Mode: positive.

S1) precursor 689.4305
[85.0662]=23.94
[87.0445]=50.63 "C4H7O2+"
[89.0602]=39.45 "C4H9O2+"
[103.0757]=100.00 "C5H11O2+"
[104.0801]=4.56
[117.0912]=13.59 "C6H13O2+"
[129.0910]=19.62 "C7H13O2+"
[133.0877]=17.33
[147.1015]=29.13 "C7H15O3+"
[173.1197]=9.73
[177.1141]=2.22
[273.0681]=2.05
[447.3516]=2.37
-> Ion formula probably C32H65O15+. RT = 227 s

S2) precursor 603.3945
[87.0455]=10.71
[87.0810]=22.25 "C5H11O+"
[89.0602]=73.00 "C4H9O2+"
[90.0645]=2.91
[103.0757]=100.00 "C5H11O2+"
[104.0803]=4.38
[117.0912]=12.27 "C6H13O2+"
[131.1067]=25.39 "C7H15O2+"
[132.1115]=2.04
[133.0860]=17.36
[147.1015]=28.27 "C7H15O3+"
[149.0730]=2.88
[155.0723]=2.37
[175.1331]=5.24 "C9H19O3+"
[177.1123]=5.94 "C8H17O4+"
-> Ion formula probably C28H59O13+. RT = 228 s

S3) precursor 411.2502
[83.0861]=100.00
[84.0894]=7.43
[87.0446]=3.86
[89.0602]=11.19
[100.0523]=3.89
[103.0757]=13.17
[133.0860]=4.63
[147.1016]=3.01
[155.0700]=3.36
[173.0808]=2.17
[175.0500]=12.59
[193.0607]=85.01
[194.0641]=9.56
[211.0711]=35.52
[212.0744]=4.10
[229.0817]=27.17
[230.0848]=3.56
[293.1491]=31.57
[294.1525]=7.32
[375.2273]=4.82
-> Formula candidates: C21H35N2O6+ 0.16. By mass alone: 103.0757 C5H11O2+, 89.0602 C4H9O2+, 83.0861 C6H11+. RT = 228 s

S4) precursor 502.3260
[87.0446]=6.73 "C4H7O2+"
[89.0602]=20.57 "C4H9O2+"
[101.0601]=7.82 "C5H9O2+"
[103.0757]=100.00 "C5H11O2+"
[104.0789]=5.97
[117.0912]=5.83 "C6H13O2+"
[127.0756]=2.75
[133.0860]=12.00
[147.1015]=30.49 "C7H15O3+"
[148.1048]=2.56
[177.1120]=3.72
-> Likely formula C22H44O11 ([M+NH4]+, ion C22H48NO11+). RT = 229 s.
Candidates, with the chance of each: COCCOCCOCCOCCOCCOCCOCCOCCOCCOCC1CO1 as [M+NH4]+ 7%; COCCOCCOCCOCCOCCOCCOCCOCCOCCOCCOCN as [M+H]+ 7%; COCCOCCOCCOCCOCCOCCOCCOCCOCCOCCC=O as [M+NH4]+ 7%; COCCOCCOCCOCCOCCOCCOCCOCCOCCOCC(C)=O as [M+NH4]+ 4%; other 75%

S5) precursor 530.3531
[87.0445]=5.77 "C4H7O2+"
[87.0809]=3.67
[89.0602]=12.84 "C4H9O2+"
[103.0757]=100.00 "C5H11O2+"
[104.0789]=5.83
[117.0912]=6.44 "C6H13O2+"
[133.0859]=7.03
[147.1014]=27.95 "C7H15O3+"
[530.3550]=6.93 "C24H52NO11+ precursor"
-> [M+NH4]+ of C24H48O11; best candidate, uncertain: C=CCOCCOCCOCCOCCOCCOCCOCCOCCOCCOCCOC. RT = 229 s.
Candidates for C24H48O11 [M+NH4]+, with the chance of each: C=CCOCCOCCOCCOCCOCCOCCOCCOCCOCCOCCOC 55%; C=COCCCOCCOCCOCCOCCOCCOCCOCCOCCOCCOC 3%; other 42%

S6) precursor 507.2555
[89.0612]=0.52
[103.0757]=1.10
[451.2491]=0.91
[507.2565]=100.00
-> Ion formula probably C22H44KO10+. Another ion of the same compound would help confirm this. RT = 229 s

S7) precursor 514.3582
[87.0446]=7.31 "C4H7O2+"
[89.0602]=13.15 "C4H9O2+"
[103.0757]=100.00 "C5H11O2+"
[104.0790]=6.77
[117.0910]=6.87 "C6H13O2+"
[129.0911]=3.00
[131.1066]=2.17
[133.0861]=8.18
[147.1015]=33.64 "C7H15O3+"
[148.1047]=3.13
[155.0700]=3.48
[173.0807]=2.73
[177.1118]=2.46
[217.1070]=4.69 "C10H17O5+"
[219.0761]=6.49
[261.1332]=2.15
[281.1143]=2.04
[514.3582]=43.21 "C24H52NO10+ precursor"
-> Ion formula probably C24H52NO10+. Another ion of the same compound would help confirm this. RT = 229 s

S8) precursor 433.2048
[83.0497]=7.04 "C5H7O+"
[89.0602]=3.45
[101.0601]=4.13 "C5H9O2+"
[103.0757]=5.13 "C5H11O2+"
[111.0443]=18.97 "C6H7O2+"
[113.0598]=2.05
[127.0755]=4.73 "C7H11O2+"
[129.0547]=9.16 "C6H9O3+"
[147.0652]=4.25 "C6H11O4+"
[155.0702]=100.00
[156.0735]=9.39
[173.0808]=28.71 "C8H13O4+"
[174.0840]=2.25
[199.0964]=2.69
[201.1119]=4.71 "C10H17O4+"
[217.1069]=20.64 "C10H17O5+"
[233.0530]=13.32
[261.1331]=2.66
[333.1416]=8.81
[345.1539]=2.71
[389.1801]=8.14 "C18H29O9+"
[390.1837]=2.20
[417.2112]=3.10
[433.2021]=31.59
-> [M+H]+ of C20H32O10; best candidate, uncertain: 1,4,7,14,17,20-hexaoxacyclohexacosane-8,13,21,26-tetrone, O=C1CCCCC(=O)OCCOCCOC(=O)CCCCC(=O)OCCOCCO1. Class: Carboxylic acids and derivatives. RT = 230 s.
Candidates for C20H32O10 [M+H]+, with the chance of each: 1,4,7,14,17,20-hexaoxacyclohexacosane-8,13,21,26-tetrone, O=C1CCCCC(=O)OCCOCCOC(=O)CCCCC(=O)OCCOCCO1 65%; other 35%

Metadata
Organism or sample type: Homo sapiens
Mass spectrometer: Q Exactive
Preparation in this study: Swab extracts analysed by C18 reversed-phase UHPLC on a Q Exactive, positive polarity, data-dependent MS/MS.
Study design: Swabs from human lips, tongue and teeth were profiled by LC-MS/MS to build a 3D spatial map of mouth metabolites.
Method: C18 RP-UHPLC, Q Exactive, positive mode
Material: mouth swab
Project: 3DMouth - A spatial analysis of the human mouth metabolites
Keywords: Human, Swab, Mouth, Teeth
